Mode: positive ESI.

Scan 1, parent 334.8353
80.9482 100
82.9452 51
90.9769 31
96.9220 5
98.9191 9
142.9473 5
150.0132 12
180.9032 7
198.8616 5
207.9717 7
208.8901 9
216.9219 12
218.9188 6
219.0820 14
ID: Likely inorganic or metal-containing ion. Confidence 0.80. Observed at 78 s. Energy setting: 30.

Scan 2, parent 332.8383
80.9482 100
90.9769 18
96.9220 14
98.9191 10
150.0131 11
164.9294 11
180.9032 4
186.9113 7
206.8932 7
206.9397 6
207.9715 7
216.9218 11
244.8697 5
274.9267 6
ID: Likely inorganic or metal-containing ion. Confidence 0.80. Observed at 78 s. Energy setting: 30.

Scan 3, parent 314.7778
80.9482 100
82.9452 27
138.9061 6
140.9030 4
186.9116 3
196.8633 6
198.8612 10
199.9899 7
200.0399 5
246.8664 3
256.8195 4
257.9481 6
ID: Likely inorganic or metal-containing ion. Confidence 0.80. Observed at 78 s. Energy setting: 30.

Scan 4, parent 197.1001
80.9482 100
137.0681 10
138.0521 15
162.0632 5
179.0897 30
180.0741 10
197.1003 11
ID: Composition C6H14N4NaO2+; not identified further. Much of the strong signal is not assigned to this ion. Observed at 78 s. Energy setting: 30.

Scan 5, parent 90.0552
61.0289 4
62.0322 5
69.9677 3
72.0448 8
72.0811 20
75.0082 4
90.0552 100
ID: C3H8NO2+; most likely C3H7NO2 as [M+H]+. No structure assigned. Observed at 79 s. Energy setting: 30.

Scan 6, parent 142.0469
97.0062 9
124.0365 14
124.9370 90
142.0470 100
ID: Tentative composition C4H9NNaO3+. Observed at 79 s. Energy setting: 30.

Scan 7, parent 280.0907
86.0967 13 C5H12N+
104.1070 58 C5H14NO+ choline
164.0287 7
164.9295 6
221.0176 100 C5H11NaO6P+ from *CCOP(=O)([O-])OCC(O)CO
222.0211 5
280.0908 54 C8H20NNaO6P+ (precursor)
ID: Likely Glycero-3-phosphocholine, C[N+](C)(C)CCOP(=O)([O-])OCC(O)CO (C8H20NO6P, [M+Na]+). Likely class: Glycerophospholipids. Confidence 0.86. Observed at 79 s. Energy setting: 30.
Ranked candidates for C8H20NO6P [M+Na]+: Glycero-3-phosphocholine, C[N+](C)(C)CCOP(=O)([O-])OCC(O)CO: 86%; beta-glycerylphosphocholine, C[N+](C)(C)CCOP(=O)([O-])OC(CO)CO: 3%; something else: 11%

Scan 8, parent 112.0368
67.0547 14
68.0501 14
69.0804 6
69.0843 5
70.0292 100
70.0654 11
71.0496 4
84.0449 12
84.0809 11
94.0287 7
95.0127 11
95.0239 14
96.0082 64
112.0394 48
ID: Tentative composition C3H7NNaO2+. This ion alone may not settle the call. Observed at 79 s. Energy setting: 30.

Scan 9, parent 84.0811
53.0029 8
56.0501 100 C3H6N+ loss of C2H4
57.0341 9
57.0533 3
57.0704 4 C4H9+ loss of HCN
67.0548 13 C5H7+ loss of NH3
84.0811 26 C5H10N+ (precursor)
ID: C5H10N+; most likely C5H9N as [M+H]+. No structure assigned. Confidence 0.72. Observed at 80 s. Energy setting: 30.
Ranked candidates for C5H9N [M+H]+: Pentanenitrile, CCCCC#N: 31%; 2-methyl-3-methylideneazetidine, C=C1CNC1C: 4%; something else: 65%

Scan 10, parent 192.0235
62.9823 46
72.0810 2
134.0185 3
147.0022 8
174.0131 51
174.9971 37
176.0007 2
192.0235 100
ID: Losses from the precursor: NH3 to 174.9971, H2O to 174.0131, CH3NO to 147.0022, C5H7NO3 to 62.9823. No formula scored well. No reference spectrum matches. Observed at 80 s. Energy setting: 30.

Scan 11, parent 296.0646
86.0967 17 C5H12N+
104.1070 100 C5H14NO+ choline
105.1104 4
164.9293 11
177.0237 4
180.0027 9
180.9032 45
236.9913 43 C5H11KO6P+ from *CCOP(=O)([O-])OCC(O)CO
296.0647 59 C8H20KNO6P+ (precursor)
ID: Likely Glycero-3-phosphocholine, C[N+](C)(C)CCOP(=O)([O-])OCC(O)CO (C8H20NO6P, [M+K]+). Likely class: Glycerophospholipids. This ion alone may not settle the call. Confidence 0.85. Observed at 81 s. Energy setting: 30.

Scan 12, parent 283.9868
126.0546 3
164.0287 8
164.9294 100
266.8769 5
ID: Likely inorganic or metal-containing ion. Confidence 0.80. Observed at 81 s. Energy setting: 30.

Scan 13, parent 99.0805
79.0547 20
81.0702 100 C6H9+ loss of H2O
99.0807 21 C6H11O+ (precursor)
ID: C6H11O+; most likely C6H10O as [M+H]+. No structure assigned. Confidence 0.84. The spectrum may be mixed. Observed at 81 s. Energy setting: 30.
Ranked candidates for C6H10O [M+H]+: Cyclohexanone, O=C1CCCCC1: 23%; 4-Hexenal, CC=CCCC=O: 6%; 5-Hexene-2-one, C=CCCC(C)=O: 3%; something else: 68%

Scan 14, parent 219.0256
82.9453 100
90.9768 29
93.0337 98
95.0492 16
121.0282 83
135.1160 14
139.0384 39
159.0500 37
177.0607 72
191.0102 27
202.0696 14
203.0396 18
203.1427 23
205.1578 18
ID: Fragments with one fitting formula: 95.0492 C6H7O+, 93.0337 C6H5O+. No formula scored well. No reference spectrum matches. Observed at 82 s. Energy setting: 30.

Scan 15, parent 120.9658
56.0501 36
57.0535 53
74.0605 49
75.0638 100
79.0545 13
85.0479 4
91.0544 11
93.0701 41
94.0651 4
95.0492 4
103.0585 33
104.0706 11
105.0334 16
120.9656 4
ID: No formula scored well. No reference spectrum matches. Observed at 82 s. Energy setting: 30.

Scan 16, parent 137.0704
92.0496 1 C6H6N+ loss of CH3NO
94.0653 9 C6H8N+ loss of HNCO
96.0446 1 C5H6NO+ loss of C2H3N
110.0600 3 C6H8NO+ loss of HCN
137.0705 100 C7H9N2O+ (precursor)
ID: Likely 1-Methylnicotinamide, C[n+]1cccc(C(N)=O)c1 (C7H9N2O, [M]+). Likely class: Pyridines and derivatives. Confidence 0.88. Observed at 82 s. Energy setting: 30.
Ranked candidates for C7H9N2O [M]+: 1-Methylnicotinamide, C[n+]1cccc(C(N)=O)c1: 88%; something else: 12%

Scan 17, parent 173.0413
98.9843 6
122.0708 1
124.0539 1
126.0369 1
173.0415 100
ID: Composition C3H5N6O3+; not identified further. May be an in-source fragment. Observed at 83 s. Energy setting: 30.

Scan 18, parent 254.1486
80.9482 42
137.0705 100 C7H9N2O+
138.0742 5
138.9059 5
ID: Tentative composition C12H20N3O3+. Confidence 0.70. Observed at 83 s. Energy setting: 30.

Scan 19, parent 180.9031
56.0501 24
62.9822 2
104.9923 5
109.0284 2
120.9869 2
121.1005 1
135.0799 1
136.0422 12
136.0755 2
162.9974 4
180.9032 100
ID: No formula scored well. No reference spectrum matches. Observed at 83 s. Energy setting: 30.

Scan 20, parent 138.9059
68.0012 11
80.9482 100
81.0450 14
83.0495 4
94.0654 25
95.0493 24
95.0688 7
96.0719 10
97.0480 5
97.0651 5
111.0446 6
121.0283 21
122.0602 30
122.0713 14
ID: No formula scored well. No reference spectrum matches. Observed at 83 s. Energy setting: 30.

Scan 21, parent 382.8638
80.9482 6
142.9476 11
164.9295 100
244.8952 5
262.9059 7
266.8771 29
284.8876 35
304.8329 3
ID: Likely inorganic or metal-containing ion. Confidence 0.80. Observed at 84 s. Energy setting: 30.

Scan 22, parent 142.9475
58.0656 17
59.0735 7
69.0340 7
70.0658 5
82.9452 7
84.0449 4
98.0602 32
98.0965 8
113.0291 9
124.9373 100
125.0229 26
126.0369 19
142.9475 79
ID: Losses from the precursor: H2O to 124.9373. No formula scored well. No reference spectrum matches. Observed at 84 s. Energy setting: 30.

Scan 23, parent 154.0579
136.0477 100 C4H7N3NaO+ loss of H2O
154.0584 6 C4H9N3NaO2+ (precursor)
ID: Likely Creatine, CN(CC(=O)O)C(=N)N (C4H9N3O2, [M+Na]+). Likely class: Carboxylic acids and derivatives. Confidence 0.78. Observed at 86 s. Energy setting: 30.
Ranked candidates for C4H9N3O2 [M+Na]+: Creatine, CN(CC(=O)O)C(=N)N: 78%; 2-carbamimidamidopropanoic acid, CC(NC(=N)N)C(=O)O: 5%; something else: 17%

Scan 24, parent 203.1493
60.0814 20 C3H10N+
70.0656 7 C4H8N+
85.0287 100 C4H5O2+
88.0872 7 C3H10N3+
116.0705 10 C5H10NO2+ loss of C3H9N3
126.0547 4
138.0545 8
144.1014 4
145.0490 20
158.1281 5 C7H16N3O+ loss of CH3NO
203.1498 28 C8H19N4O2+ (precursor)
ID: C8H19N4O2+; most likely C8H18N4O2 as [M+H]+. No structure assigned. Likely class: Carboxylic acids and derivatives. Confidence 0.79. Observed at 87 s. Energy setting: 30.
Ranked candidates for C8H18N4O2 [M+H]+: Symmetric dimethylarginine, CN=C(NC)NCCCC(N)C(=O)O: 21%; something else: 79%

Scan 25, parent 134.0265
58.9956 4
88.0218 100 C3H6NS+ loss of CH2O2
89.0254 3
92.0594 18
102.0914 7
105.0007 3
134.0267 17 C4H8NO2S+ (precursor)
ID: Likely Thiazolidine-4-carboxylic acid, O=C(O)C1CSCN1 (C4H7NO2S, [M+H]+). Likely class: Carboxylic acids and derivatives. Confidence 0.83. Observed at 87 s. Energy setting: 30.
Ranked candidates for C4H7NO2S [M+H]+: Thiazolidine-4-carboxylic acid, O=C(O)C1CSCN1: 83%; something else: 17%

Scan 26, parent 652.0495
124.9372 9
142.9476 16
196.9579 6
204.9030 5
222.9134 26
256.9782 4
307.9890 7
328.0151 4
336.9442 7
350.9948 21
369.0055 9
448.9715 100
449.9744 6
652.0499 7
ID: Likely inorganic or metal-containing ion. Confidence 0.80. Observed at 87 s. Energy setting: 30.

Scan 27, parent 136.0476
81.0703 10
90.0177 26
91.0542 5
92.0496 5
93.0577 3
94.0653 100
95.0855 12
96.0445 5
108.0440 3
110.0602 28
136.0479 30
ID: Tentative composition C4H7N3NaO+. This ion alone may not settle the call. Observed at 87 s. Energy setting: 30.

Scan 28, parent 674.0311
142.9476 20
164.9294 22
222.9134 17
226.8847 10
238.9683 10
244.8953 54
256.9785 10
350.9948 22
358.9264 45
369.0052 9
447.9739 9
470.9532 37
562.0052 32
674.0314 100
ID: Likely inorganic or metal-containing ion. Confidence 0.80. Observed at 88 s. Energy setting: 30.

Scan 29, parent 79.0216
61.0113 22 C2H5S+ loss of H2O
62.0191 6
62.9905 3
63.9983 68
79.0216 100 C2H7OS+ (precursor)
ID: Tentative composition C2H7OS+. Confidence 0.90. Observed at 88 s. Energy setting: 30.
Ranked candidates for C2H6OS [M+H]+: Dimethyl sulfoxide, C[S+](C)[O-]: 41%; 2-Mercaptoethanol, OCCS: 4%; something else: 55%

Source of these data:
Sample origin: Homo sapiens
This injection: material: colorectal cancer cells; strain: RKO; time: 72 h pyruvate deprivation; treatment: nicotinamide 10 mM for 6 h, then pyruvate deprivation; method: positive mode, HSS T3 reversed phase; genotype: wild-type
Project: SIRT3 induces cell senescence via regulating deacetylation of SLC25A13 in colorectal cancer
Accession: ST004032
